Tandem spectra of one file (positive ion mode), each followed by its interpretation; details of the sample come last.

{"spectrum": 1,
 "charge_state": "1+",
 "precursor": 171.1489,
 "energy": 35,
 "peak_list": [[72.0451, 28, "C3H6NO+ (C6H13N lost)"], [83.0859, 8, "C6H11+ (C3H8N2O lost)"], [89.0715, 54, "C3H9N2O+ (C6H10 lost)"], [114.0909, 4, "C6H12NO+ (C3H7N lost)"], [125.1075, 100, "C7H13N2+ (C2H6O lost)"], [126.0916, 4, "C7H12NO+ (C2H7N lost)"], [142.0863, 7], [153.1023, 6], [154.0865, 9], [171.1491, 96, "precursor"]]}
Call: Ion C9H19N2O+, likely [M+H]+ of C9H18N2O; structure open. The spectrum may be mixed. RT 17.5 min.

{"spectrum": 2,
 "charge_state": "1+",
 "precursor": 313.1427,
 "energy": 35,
 "peak_list": [[91.0548, 100, "C7H7+"], [144.9276, 20], [149.0233, 45, "C8H5O3+"], [193.1342, 4]]}
Call: Tentatively Benzyl butyl phthalate, CCCCOC(=O)c1ccccc1C(=O)OCc1ccccc1 or a related isomer (C19H20O4, [M+H]+). Class: Benzene and substituted derivatives. A better scan would help confirm this. RT 17.8 min.
Structure candidates for C19H20O4 [M+H]+, most likely first: Benzyl butyl phthalate, CCCCOC(=O)c1ccccc1C(=O)OCc1ccccc1, p=0.58; not listed, p=0.42

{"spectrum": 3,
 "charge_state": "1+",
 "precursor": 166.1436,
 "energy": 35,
 "peak_list": [[59.0498, 12, "C3H7O+"], [73.0655, 100, "C4H9O+ (C3H11NO2 lost)"], [100.0247, 27], [110.8424, 10], [118.0352, 20], [118.0863, 10], [120.0146, 21], [122.1648, 12], [143.0305, 27]]}
Call: Ion C7H20NO3+, likely [M+NH4]+ of C7H16O3; structure open. Class: Organooxygen compounds. The spectrum may be mixed. RT 17.5 min.
Structure candidates for C7H16O3 [M+NH4]+, most likely first: 1-(1-methoxypropan-2-yloxy)propan-2-ol, COCC(C)OCC(C)O, p=0.20; not listed, p=0.80

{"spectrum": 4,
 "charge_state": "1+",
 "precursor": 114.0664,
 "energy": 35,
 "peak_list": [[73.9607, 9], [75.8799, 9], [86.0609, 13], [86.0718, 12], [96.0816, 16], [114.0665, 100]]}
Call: The ion is C4H8N3O+. A better scan would help confirm this. The spectrum may be mixed. RT 17.9 min.

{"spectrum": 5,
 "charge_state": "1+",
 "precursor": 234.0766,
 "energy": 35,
 "peak_list": [[112.0735, 16, "C4H11NNaO+"], [144.9930, 100, "C3H6NaO3S+ (C4H11NO lost)"], [155.0708, 8], [173.0815, 11], [217.1083, 13], [234.0762, 35, "precursor"]]}
Call: Tentatively C[N+](C)(CCO)CCCS(=O)(=O)[O-] (C7H17NO4S, [M+Na]+). Class: Organic sulfonic acids and derivatives. RT 17.4 min.
Structure candidates for C7H17NO4S [M+Na]+, most likely first: C[N+](C)(CCO)CCCS(=O)(=O)[O-], p=0.59; not listed, p=0.41

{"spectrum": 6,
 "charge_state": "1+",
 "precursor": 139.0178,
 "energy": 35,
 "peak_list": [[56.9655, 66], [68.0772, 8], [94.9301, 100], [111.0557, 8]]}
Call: Reads as inorganic or metal-containing ion. The spectrum may be mixed. RT 17.6 min.

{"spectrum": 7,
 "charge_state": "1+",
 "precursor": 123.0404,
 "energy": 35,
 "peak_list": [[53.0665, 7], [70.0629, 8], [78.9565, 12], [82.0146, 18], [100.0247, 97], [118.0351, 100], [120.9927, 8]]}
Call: Likely magnesium adduct ion: MgC4H7N2O+. RT 17.9 min.

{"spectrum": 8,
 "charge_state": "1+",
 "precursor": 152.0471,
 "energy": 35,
 "peak_list": [[58.0658, 4, "C3H8N+ (C3H3KO lost)"], [59.0737, 6], [73.0657, 4, "C4H9O+ (C2H2KN lost)"], [86.8996, 4], [106.0547, 4], [152.0472, 100, "precursor"]]}
Call: Best ion formula, uncertain: C6H11KNO+. This ion alone may not settle the call. RT 17.9 min.

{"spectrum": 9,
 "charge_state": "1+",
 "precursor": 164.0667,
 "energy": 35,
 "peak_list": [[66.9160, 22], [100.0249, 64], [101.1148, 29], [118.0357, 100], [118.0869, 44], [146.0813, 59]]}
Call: Likely magnesium adduct ion: MgC6H10N3O+. RT 17.8 min.

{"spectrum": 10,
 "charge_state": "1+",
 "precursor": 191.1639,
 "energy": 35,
 "peak_list": [[51.0080, 9, "H3O3+"], [57.0707, 12, "C4H9+"], [59.0499, 100, "C3H7O+"], [112.0659, 10], [120.8407, 11], [175.9112, 12]]}
Call: Ion C10H23O3+, likely [M+H]+ of C10H22O3; structure open. RT 17.7 min.
Structure candidates for C10H22O3 [M+H]+, most likely first: 3-(3-butoxypropoxy)propan-1-ol, CCCCOCCCOCCCO (in silico), p=0.12; 3-[3-(2-methylpropoxy)propoxy]propan-1-ol, CC(C)COCCCOCCCO, p=0.04; 1-ethoxy-3-(3-ethoxypropoxy)propane, CCOCCCOCCCOCC, p=0.04; not listed, p=0.80

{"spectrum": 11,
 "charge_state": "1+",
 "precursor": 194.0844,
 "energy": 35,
 "peak_list": [[71.0735, 4], [72.0814, 61, "C4H10N+"], [87.0445, 18, "C4H7O2+"], [123.0111, 33, "C3H7O3S+ (C4H9N lost)"], [135.0444, 9], [141.0210, 6], [147.0803, 13], [194.0845, 100, "precursor"]]}
Call: Ion C7H16NO3S+, likely [M+H-H2O]+ of C7H17NO4S; structure open. A better scan would help confirm this. RT 17.6 min.
Structure candidates for C7H17NO4S [M+H-H2O]+, most likely first: 3-[2-hydroxypropyl(methyl)amino]propane-1-sulfonic acid, CC(O)CN(C)CCCS(=O)(=O)O, p=0.32; not listed, p=0.68

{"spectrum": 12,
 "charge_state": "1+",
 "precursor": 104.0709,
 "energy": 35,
 "peak_list": [[57.0344, 12, "C3H5O+ (CH5NO lost)"], [58.0660, 26, "C3H8N+ (CH2O2 lost)"], [86.0606, 100, "C4H8NO+ (H2O lost)"], [87.0447, 15, "C4H7O2+ (NH3 lost)"], [104.0712, 65, "precursor"]]}
Call: Tentatively 3-aminoisobutanoic acid, CC(CN)C(=O)O (C4H9NO2, [M+H]+). RT 17.5 min.
Structure candidates for C4H9NO2 [M+H]+, most likely first: 3-aminoisobutanoic acid, CC(CN)C(=O)O, p=0.62; not listed, p=0.38

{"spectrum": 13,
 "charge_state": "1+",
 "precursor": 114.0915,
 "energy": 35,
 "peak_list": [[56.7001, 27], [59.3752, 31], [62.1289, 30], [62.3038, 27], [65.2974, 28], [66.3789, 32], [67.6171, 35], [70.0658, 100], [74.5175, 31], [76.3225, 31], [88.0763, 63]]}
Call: Ion C6H12NO+, likely [M+H]+ of C6H11NO; structure open. Some main peaks are unassigned, so the spectrum may be mixed. RT 17.4 min.

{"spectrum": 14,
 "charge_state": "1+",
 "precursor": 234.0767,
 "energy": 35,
 "peak_list": [[76.9880, 9, "CHO4+"], [112.0740, 11, "C4H11NNaO+"], [144.9931, 100, "C3H6NaO3S+ (C4H11NO lost)"], [155.0705, 18], [173.0822, 28], [173.8544, 9], [217.1080, 20], [221.2357, 10], [234.0789, 47, "precursor"]]}
Call: Tentatively C[N+](C)(CCO)CCCS(=O)(=O)[O-] (C7H17NO4S, [M+Na]+). Class: Organic sulfonic acids and derivatives. RT 17.8 min.
Structure candidates for C7H17NO4S [M+Na]+, most likely first: C[N+](C)(CCO)CCCS(=O)(=O)[O-], p=0.58; not listed, p=0.42

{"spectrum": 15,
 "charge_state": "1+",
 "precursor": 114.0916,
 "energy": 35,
 "peak_list": [[70.0662, 100, "C4H8N+ (C2H4O lost)"], [75.9053, 40], [85.9389, 32], [88.0764, 47, "C4H10NO+ (C2H2 lost)"], [107.0383, 36]]}
Call: Best ion formula, uncertain: C6H12NO+. The spectrum may be mixed. RT 17.8 min.
Structure candidates for C6H11NO [M+H]+, most likely first: 2,4,5-trimethyl-2,5-dihydro-1,3-oxazole, CC1=NC(C)OC1C, p=0.26; not listed, p=0.74

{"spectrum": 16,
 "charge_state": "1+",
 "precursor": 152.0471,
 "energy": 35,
 "peak_list": [[54.8925, 4], [58.0661, 7, "C3H8N+ (C2H3ClO2 lost)"], [59.0503, 4], [59.0739, 14], [152.0473, 100, "precursor"]]}
Call: Best ion formula, uncertain: C5H11ClNO2+. RT 17.5 min.
Structure candidates for C5H11ClNO2 [M]+, most likely first: C[N+](C)(C)CC(=O)OCl (in silico), p=0.10; [carboxy(chloro)methyl]-trimethylazanium, C[N+](C)(C)C(Cl)C(=O)O, p=0.05; not listed, p=0.85

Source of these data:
Source: Mus musculus
MS platform: Thermo Q Exactive Orbitrap
Preparation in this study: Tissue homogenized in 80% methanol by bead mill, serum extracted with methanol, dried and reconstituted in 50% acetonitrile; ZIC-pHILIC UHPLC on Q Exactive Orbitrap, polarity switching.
This injection: health: normal pregnancy (euglycemic); genotype: wild type dam; treatment: 13C-glucose infusion of dam for 3 hours; material: fetal brain; time: embryonic day 10
Data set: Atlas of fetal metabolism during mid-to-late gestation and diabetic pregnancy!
